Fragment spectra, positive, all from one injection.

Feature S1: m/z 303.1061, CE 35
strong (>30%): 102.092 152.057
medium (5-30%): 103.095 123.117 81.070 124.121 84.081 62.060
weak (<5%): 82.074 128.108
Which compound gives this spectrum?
The ion is C10H11N10O2+. This ion alone may not settle the call. Much of the strong signal is not assigned to this ion. The spectrum may be mixed. RT 225 s.

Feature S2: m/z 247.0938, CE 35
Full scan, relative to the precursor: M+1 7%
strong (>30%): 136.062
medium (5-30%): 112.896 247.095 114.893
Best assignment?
Unknown. RT 256 s.

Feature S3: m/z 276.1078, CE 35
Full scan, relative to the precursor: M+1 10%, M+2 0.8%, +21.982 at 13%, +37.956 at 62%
strong (>30%): 138.056 [C7H8NO2+] 59.050 [C3H7O+]
medium (5-30%): 144.066 [C6H10NO3+] 96.045 [C5H6NO+] 126.056 [C6H8NO2+] 57.070 [C4H9+] 71.086 [C5H11+] 168.066 [C8H10NO3+] 85.102 [C6H13+] 186.077 [C8H12NO4+ (loss of C3H6O3)] 98.061 [C5H8NO+] 84.045 [C4H6NO+] 97.029 [C5H5O2+]
weak (<5%): 109.029 [C6H5O2+]
Identity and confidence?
Likely N-Acetylmuramic Acid, CC(=O)NC1C(O)OC(CO)C(O)C1OC(C)C(=O)O (C11H19NO8, [M+H-H2O]+). Likely class: Organooxygen compounds. RT 193 s.
Structure candidates, most likely first: N-Acetylmuramic Acid, CC(=O)NC1C(O)OC(CO)C(O)C1OC(C)C(=O)O as [M+H-H2O]+: 0.87; CC(=O)NC1C2COC(O2)C(O)C1OC(C)C(=O)O as [M+H]+: 0.03; something else: 0.10

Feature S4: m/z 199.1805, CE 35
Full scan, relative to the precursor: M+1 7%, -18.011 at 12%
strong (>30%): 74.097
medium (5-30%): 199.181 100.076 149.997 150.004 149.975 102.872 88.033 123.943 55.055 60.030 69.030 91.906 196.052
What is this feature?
The ion is C11H23N2O+. This scan alone may not settle the call. RT 245 s.

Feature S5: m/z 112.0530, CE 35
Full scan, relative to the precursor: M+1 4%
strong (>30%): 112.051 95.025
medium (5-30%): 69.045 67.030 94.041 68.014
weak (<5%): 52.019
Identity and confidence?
No confident match or formula. RT 196 s.

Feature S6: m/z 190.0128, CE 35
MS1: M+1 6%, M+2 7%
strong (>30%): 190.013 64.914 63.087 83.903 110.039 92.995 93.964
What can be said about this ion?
The ion is C5H5KN5O+. This ion alone may not settle the call. Much of the strong signal is not assigned to this ion. RT 224 s.

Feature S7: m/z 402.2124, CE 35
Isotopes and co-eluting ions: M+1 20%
strong (>30%): 202.108 [C9H16NO4+] 99.044 [C5H7O2+] 402.214 [precursor] 145.050 [C6H9O4+]
medium (5-30%): 123.117 [C9H15+] 148.039 [C8H6NO2+] 313.055 60.007 [CH2NO2+] 376.952 82.929
Best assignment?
Tentative composition C19H32NO8+. This scan alone may not settle the call. RT 273 s.

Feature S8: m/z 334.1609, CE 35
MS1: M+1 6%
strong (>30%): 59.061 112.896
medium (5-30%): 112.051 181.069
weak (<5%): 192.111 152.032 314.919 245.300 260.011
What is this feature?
Not annotated. RT 195 s.

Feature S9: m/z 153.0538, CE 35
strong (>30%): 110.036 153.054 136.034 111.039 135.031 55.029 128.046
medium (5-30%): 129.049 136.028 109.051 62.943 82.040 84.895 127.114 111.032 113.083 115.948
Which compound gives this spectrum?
No annotation. The spectrum may be mixed. RT 229 s.

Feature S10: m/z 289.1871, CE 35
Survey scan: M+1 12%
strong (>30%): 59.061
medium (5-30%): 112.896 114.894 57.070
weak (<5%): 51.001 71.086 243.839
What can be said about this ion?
Ranked ion formulas (unconfirmed): C12H25N4O4+ 0.55. Under C12H25N4O4+: fragment formulas: 71.086 C5H11+, 59.061 C2H7N2+, 57.070 C4H9+. RT 271 s.

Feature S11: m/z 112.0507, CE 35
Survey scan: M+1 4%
strong (>30%): 112.051 [precursor] 95.025 [C4H3N2O+ (loss of NH3)]
medium (5-30%): 50.552 63.723 51.191 51.080 75.241 95.845 53.548
Which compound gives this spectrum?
Ion C4H6N3O+, likely [M+H]+ of C4H5N3O; structure open. This scan alone may not settle the call. RT 207 s.
Structure candidates for C4H5N3O [M+H]+, most likely first: Cytosine, N=c1ccnc(O)[nH]1: 0.32; 3-oxa-1-azabicyclo[3.1.0]hexane-2,4-diimine, N=C1OC(=N)N2CC12: 0.04; 4-methanimidoyl-1,3-dihydroimidazol-2-one, N=Cc1c[nH]c(=O)[nH]1: 0.03; something else: 0.61

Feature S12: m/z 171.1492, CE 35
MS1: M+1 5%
strong (>30%): 72.045 [C3H6NO+ (loss of C6H13N)] 171.150 [precursor] 89.071 [C3H9N2O+ (loss of C6H10)] 55.055 [C4H7+] 112.896
medium (5-30%): 149.984 149.992 149.969 51.047 125.012 60.963 88.885
Best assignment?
Tentatively 3-Cyclohexyl-1,1-dimethylurea, CN(C)C(=O)NC1CCCCC1 (C9H18N2O, [M+H]+). This scan alone may not settle the call. RT 289 s.
Structure candidates for C9H18N2O [M+H]+, most likely first: 3-Cyclohexyl-1,1-dimethylurea, CN(C)C(=O)NC1CCCCC1: 0.51; N,N,4,4,6-pentamethyl-5,6-dihydro-1,3-oxazin-2-amine, CC1CC(C)(C)N=C(N(C)C)O1: 0.06; something else: 0.43

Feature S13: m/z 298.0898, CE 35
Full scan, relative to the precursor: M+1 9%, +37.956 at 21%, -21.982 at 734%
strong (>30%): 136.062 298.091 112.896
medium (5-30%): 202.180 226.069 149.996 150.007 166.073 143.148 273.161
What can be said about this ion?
Tentative composition C11H17NNaO7+. This scan alone may not settle the call. Much of the strong signal is not assigned to this ion. RT 195 s.

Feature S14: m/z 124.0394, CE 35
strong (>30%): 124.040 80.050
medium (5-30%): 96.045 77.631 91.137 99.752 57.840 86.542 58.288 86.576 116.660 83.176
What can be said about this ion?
The ion is C6H6NO2+. This scan alone may not settle the call. RT 254 s.

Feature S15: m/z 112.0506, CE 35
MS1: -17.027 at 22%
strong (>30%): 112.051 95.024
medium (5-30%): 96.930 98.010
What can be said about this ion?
Ion C4H6N3O+, likely [M+H]+ of C4H5N3O; structure open. RT 298 s.

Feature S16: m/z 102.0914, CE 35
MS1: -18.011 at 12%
strong (>30%): 60.045 [C2H6NO+ (loss of C3H6)]
medium (5-30%): 102.092 [precursor] 85.419 51.838
Which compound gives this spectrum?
The ion is C5H12NO+. This scan alone may not settle the call. RT 199 s.

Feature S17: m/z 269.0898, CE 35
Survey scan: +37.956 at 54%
strong (>30%): 137.046
medium (5-30%): 123.135 181.086 [C10H13O3+ (loss of C3HN2Na)] 80.019 119.049 [C8H7O+] 51.908
Identity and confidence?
Ion C13H14N2NaO3+, likely [M+Na]+ of C13H14N2O3; structure open. RT 278 s.

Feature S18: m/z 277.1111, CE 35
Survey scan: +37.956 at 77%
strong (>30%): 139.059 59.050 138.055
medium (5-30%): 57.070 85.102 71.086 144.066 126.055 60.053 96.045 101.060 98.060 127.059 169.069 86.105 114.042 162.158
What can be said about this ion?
The ion is C11H18NO7+. Likely class: Organooxygen compounds. The selected precursor is its M+1 isotope peak. RT 196 s.

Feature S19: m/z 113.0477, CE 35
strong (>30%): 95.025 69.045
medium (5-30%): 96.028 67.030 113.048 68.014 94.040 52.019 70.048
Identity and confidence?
Unknown. The spectrum may be mixed. RT 189 s.

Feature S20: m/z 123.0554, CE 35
strong (>30%): 123.056 [precursor] 80.050 [C5H6N+ (loss of HNCO)]
medium (5-30%): 96.045 [C5H6NO+ (loss of HCN)] 82.053
Annotation?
Tentatively Nicotinamide, NC(=O)c1cccnc1 (C6H6N2O, [M+H]+). The spectrum may be mixed. RT 184 s.
Structure candidates for C6H6N2O [M+H]+, most likely first: Nicotinamide, NC(=O)c1cccnc1: 0.51; Isonicotinamide, NC(=O)c1ccncc1: 0.20; something else: 0.29

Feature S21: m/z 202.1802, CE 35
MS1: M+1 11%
strong (>30%): 102.092 [C5H12NO+] 202.181 [precursor]
medium (5-30%): 62.060 [C2H8NO+] 81.943 123.062
Best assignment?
Likely 4-Hydroxy-1-(2-hydroxyethyl)-2,2,6,6-tetramethylpiperidine, CC1(C)CC(O)CC(C)(C)N1CCO (C11H23NO2, [M+H]+). RT 275 s.
Structure candidates for C11H23NO2 [M+H]+, most likely first: 4-Hydroxy-1-(2-hydroxyethyl)-2,2,6,6-tetramethylpiperidine, CC1(C)CC(O)CC(C)(C)N1CCO: 0.83; something else: 0.17

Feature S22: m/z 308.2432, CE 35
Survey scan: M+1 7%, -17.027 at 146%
strong (>30%): 57.034 [C3H5O+] 59.049 [C3H7O+]
medium (5-30%): 157.123 [C9H17O2+] 273.291 167.004 158.890 164.108 [C10H14NO+] 212.932 141.826 62.998 63.934
Best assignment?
Tentative composition C15H34NO5+. This ion alone may not settle the call. RT 248 s.

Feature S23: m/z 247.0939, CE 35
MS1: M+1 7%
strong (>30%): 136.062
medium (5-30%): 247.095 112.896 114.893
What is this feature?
Unassigned. RT 204 s.

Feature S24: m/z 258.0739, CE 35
strong (>30%): 58.066 [C3H8N+]
medium (5-30%): 123.117 81.070 [C6H9+] 84.081 [C5H10N+] 95.086 [C7H11+]
weak (<5%): 112.981
Identity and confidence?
Tentative composition C9H17KNO5+. This ion alone may not settle the call. The spectrum may be mixed. RT 214 s.

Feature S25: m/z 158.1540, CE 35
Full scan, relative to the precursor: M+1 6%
strong (>30%): 158.154 [precursor] 58.066 [C3H8N+]
medium (5-30%): 85.065 [C5H9O+ (loss of C4H11N)] 63.042 124.165 68.007 51.046
Which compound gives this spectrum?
Tentatively 2,2,6,6-Tetramethyl-4-piperidinol, CC1(C)CC(O)CC(C)(C)N1 (C9H19NO, [M+H]+). RT 269 s.
Structure candidates for C9H19NO [M+H]+, most likely first: 2,2,6,6-Tetramethyl-4-piperidinol, CC1(C)CC(O)CC(C)(C)N1: 0.65; something else: 0.35

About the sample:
Source: Vibrio cholerae
Acquired on: Thermo Fusion Orbitrap
Study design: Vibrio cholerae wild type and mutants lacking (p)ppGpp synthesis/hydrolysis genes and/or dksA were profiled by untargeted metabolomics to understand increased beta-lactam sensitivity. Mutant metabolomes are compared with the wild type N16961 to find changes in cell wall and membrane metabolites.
Material: bacterial cells
Method: hilic pos
Strain: N16961 background
This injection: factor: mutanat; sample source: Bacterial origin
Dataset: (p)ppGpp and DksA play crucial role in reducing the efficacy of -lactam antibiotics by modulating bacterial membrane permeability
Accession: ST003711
